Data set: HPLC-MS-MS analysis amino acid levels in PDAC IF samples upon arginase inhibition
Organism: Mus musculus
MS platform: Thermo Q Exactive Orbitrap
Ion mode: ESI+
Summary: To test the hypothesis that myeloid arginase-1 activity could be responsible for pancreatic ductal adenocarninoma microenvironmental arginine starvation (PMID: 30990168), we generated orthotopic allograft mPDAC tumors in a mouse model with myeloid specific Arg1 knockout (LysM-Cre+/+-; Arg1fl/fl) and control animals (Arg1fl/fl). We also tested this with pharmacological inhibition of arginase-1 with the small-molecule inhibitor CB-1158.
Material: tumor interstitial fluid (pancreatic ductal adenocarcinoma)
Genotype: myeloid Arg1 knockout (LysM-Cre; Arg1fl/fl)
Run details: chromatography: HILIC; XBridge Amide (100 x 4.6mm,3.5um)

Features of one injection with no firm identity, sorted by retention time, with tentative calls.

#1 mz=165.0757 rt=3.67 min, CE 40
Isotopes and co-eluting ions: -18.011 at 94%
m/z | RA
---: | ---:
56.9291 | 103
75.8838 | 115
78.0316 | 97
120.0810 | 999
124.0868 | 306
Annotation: No annotation.

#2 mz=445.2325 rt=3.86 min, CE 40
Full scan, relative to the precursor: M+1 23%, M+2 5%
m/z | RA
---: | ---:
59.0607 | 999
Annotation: Composition C24H33N2O6+; not identified further. This ion alone may not settle the call. Confidence 0.93.
Peak formulas, by exact mass: 59.0607 = C2H7N2+

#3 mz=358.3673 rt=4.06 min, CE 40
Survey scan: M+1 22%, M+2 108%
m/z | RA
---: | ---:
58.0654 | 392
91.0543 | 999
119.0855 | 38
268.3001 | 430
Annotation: Tentative composition C22H48NO2+.

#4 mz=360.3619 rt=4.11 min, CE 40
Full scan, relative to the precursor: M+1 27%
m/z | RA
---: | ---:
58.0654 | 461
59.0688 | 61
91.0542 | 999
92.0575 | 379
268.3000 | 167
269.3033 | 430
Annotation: Cetalkonium, CCCCCCCCCCCCCCCC[N+](C)(C)Cc1ccccc1 or a close isomer (C25H46N, [M]+). A better scan would help confirm this. Confidence 0.90.
Peak formulas, by exact mass: 268.3000 = C18H38N+ loss of C7H8; 91.0542 = C7H7+; 58.0654 = C3H8N+
Ranked candidates for C25H46N [M]+: Cetalkonium, CCCCCCCCCCCCCCCC[N+](C)(C)Cc1ccccc1 0.90; other 0.10

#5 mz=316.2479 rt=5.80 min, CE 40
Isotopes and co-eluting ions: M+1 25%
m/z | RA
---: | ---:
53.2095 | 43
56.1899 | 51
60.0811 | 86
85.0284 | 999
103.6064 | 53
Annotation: Composition C17H34NO4+; not identified further. Confidence 1.00.
Peak formulas, by exact mass: 85.0284 = C4H5O2+; 60.0811 = C3H10N+

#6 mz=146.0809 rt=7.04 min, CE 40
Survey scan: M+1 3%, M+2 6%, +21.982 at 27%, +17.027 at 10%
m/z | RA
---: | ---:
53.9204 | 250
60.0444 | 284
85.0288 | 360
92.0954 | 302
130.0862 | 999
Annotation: Composition C6H12NO3+; not identified further.

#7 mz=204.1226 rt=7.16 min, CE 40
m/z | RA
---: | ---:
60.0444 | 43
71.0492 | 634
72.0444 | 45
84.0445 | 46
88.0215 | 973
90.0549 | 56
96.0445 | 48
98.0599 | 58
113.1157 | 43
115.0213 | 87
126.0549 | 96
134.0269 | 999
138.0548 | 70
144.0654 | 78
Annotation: Composition C9H18NO4+; not identified further. A better scan would help confirm this. Much of the strong signal is not assigned to this ion. The spectrum may be mixed.

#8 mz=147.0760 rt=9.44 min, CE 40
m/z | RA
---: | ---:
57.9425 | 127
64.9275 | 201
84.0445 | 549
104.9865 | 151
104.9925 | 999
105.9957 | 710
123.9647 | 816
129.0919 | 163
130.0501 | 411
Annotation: Composition C5H11N2O3+; not identified further. Much of the strong signal is not assigned to this ion.

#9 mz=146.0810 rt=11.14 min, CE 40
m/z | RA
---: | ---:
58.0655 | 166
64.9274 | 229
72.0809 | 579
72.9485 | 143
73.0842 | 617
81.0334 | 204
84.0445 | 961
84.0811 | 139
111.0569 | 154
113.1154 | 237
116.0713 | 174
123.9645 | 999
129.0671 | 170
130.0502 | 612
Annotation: Composition C6H12NO3+; not identified further. Confidence 0.99. The spectrum may be mixed.
Peak formulas, by exact mass: 130.0502 = C5H8NO3+ loss of CH4; 116.0713 = C5H10NO2+ loss of CH2O; 84.0811 = C5H10N+ loss of CH2O3; 84.0445 = C4H6NO+ loss of C2H6O2; 81.0334 = C5H5O+ loss of CH7NO2; 72.0809 = C4H10N+ loss of C2H2O3; 58.0655 = C3H8N+ loss of C3H4O3

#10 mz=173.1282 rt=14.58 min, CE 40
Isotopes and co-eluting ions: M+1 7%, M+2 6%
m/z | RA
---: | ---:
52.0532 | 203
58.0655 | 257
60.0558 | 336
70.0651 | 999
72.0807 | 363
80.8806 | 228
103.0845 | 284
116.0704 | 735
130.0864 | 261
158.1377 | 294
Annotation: Likely formula C8H16N2O2 ([M+H]+, ion C8H17N2O2+). Confidence 0.76.
Peak formulas, by exact mass: 130.0864 = C6H12NO2+ loss of C2H5N; 116.0704 = C5H10NO2+ loss of C3H7N; 72.0807 = C4H10N+ loss of C4H7NO2; 70.0651 = C4H8N+ loss of C4H9NO2; 58.0655 = C3H8N+ loss of C5H9NO2
Ranked candidates for C8H16N2O2 [M+H]+: 2-amino-5-(prop-1-en-2-ylamino)pentanoic acid, C=C(C)NCCCC(N)C(=O)O 0.18; 2-amino-5-(cyclopropylamino)pentanoic acid, NC(CCCNC1CC1)C(=O)O 0.05; other 0.77
